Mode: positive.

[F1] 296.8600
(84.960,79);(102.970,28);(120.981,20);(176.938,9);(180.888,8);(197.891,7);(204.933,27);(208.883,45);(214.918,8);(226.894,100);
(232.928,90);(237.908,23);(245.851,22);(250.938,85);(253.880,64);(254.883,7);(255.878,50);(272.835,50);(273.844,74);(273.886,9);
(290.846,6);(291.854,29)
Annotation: Likely inorganic or metal-containing ion. Retention time: 796 s.

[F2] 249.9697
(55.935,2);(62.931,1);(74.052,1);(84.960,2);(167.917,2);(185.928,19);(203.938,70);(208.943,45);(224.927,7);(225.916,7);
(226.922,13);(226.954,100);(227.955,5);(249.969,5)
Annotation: Likely inorganic or metal-containing ion. Retention time: 796 s.

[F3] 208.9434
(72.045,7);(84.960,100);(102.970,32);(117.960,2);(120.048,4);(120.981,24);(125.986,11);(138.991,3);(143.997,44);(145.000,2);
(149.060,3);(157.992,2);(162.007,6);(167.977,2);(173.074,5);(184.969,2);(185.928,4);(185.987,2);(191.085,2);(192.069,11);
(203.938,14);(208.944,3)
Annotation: Likely inorganic or metal-containing ion. A better scan would help confirm this. Retention time: 794 s.

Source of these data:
Acquired on: Q Exactive
Sample: method: Luna 1.6 um C18 PS; run type: blank
Title: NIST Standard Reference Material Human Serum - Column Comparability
Keywords: GNPS, NIST, Serum, Chromatography
